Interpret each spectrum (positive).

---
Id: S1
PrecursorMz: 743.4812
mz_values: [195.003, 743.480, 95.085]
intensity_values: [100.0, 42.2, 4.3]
ann: ["C3H9NaO6P+", "C38H73NaO10P+ (precursor)", "C7H11+"]
Assignment: Likely formula C38H73O10P ([M+Na]+, ion C38H73NaO10P+). Likely class: Glycerophospholipids. (p = 0.72). tR 22.6 min.

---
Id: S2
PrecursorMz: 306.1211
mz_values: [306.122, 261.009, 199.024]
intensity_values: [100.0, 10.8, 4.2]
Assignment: The ion is C16H17N3NaO2+. Another ion of the same compound would help confirm this. tR 5.0 min.

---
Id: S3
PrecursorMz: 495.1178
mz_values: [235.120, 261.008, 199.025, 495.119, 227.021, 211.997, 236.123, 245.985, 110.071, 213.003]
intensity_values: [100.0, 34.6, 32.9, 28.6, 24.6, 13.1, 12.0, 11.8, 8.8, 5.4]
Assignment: Small ions: 110.071 C5H8N3+. Candidate ion formulas, none certain: C20H23N4O9S+ 0.14. tR 5.6 min.

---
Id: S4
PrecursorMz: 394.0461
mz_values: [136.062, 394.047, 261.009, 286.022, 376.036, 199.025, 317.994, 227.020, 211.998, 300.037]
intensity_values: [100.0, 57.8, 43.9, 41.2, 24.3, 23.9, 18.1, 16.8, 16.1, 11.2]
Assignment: Likely iron adduct ion: FeC15H18N2O7+. (p = 0.59). tR 6.0 min.

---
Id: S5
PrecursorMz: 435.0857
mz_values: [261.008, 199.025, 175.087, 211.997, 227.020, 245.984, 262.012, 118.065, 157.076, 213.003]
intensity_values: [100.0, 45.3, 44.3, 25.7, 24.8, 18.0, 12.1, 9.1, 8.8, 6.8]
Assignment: Small ions: 157.076 C10H9N2+, 118.065 C8H8N+. tR 7.3 min.

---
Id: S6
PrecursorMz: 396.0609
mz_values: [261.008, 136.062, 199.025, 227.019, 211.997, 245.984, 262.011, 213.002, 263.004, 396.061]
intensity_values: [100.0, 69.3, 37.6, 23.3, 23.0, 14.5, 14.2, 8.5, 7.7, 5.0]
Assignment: Small ions: 136.062 C5H6N5+. Candidate ion formulas, none certain: C14H14N5O7S+ 0.43. tR 5.4 min.

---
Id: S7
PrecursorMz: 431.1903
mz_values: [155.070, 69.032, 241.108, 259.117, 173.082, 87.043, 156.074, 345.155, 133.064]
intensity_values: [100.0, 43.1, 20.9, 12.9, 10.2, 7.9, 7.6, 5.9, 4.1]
ann: ["C8H11O3+", null, "C12H17O5+", "C12H19O6+", "C8H13O4+", "C4H7O2+", null, "C16H25O8+", null]
Assignment: [M+H]+ of C20H30O10; best candidate, uncertain: CC1CC(=O)OC(C)CC(=O)OC(C)CC(=O)OC(C)CC(=O)OC(C)CC(=O)O1. Likely class: Carboxylic acids and derivatives. (p = 0.56). tR 9.9 min.
Chance of each structure for C20H30O10 [M+H]+: CC1CC(=O)OC(C)CC(=O)OC(C)CC(=O)OC(C)CC(=O)OC(C)CC(=O)O1: 56% | not listed: 44%

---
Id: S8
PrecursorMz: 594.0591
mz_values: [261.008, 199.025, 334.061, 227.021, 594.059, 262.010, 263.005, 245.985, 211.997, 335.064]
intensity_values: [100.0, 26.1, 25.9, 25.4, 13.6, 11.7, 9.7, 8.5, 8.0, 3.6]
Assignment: No annotation. tR 9.0 min.

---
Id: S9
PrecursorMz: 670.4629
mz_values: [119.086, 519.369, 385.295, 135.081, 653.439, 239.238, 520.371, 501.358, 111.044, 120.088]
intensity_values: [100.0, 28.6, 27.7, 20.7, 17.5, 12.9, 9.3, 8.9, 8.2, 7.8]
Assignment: Candidate ion formulas, none certain: C35H64N3O9+ 0.86. Top candidate: [M+NH4]+ of C35H60N2O9. If C35H64N3O9+: main product ions: 653.439 C35H61N2O9+, 519.369 C31H51O6+, 385.295 C22H41O5+, 135.081 C9H11O+, 119.086 C9H11+, 111.044 C6H7O2+. tR 19.2 min.

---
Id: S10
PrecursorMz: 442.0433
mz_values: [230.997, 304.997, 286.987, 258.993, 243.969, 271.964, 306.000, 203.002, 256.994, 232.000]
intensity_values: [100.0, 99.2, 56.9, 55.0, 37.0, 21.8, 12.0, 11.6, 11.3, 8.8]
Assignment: Likely iron adduct ion: FeC16H20NO10+. (p = 0.54). tR 8.9 min.

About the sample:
Organism or sample type: Burkholderia
Acquired on: impact
Preparation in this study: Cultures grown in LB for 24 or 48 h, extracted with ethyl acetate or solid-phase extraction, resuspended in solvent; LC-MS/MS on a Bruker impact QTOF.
Time: 24 h
Extract: ethyl acetate
Strain: Burkholderia cenocepacia J2315
Medium: LB
Data set: Burkholderia trimethoprim LB
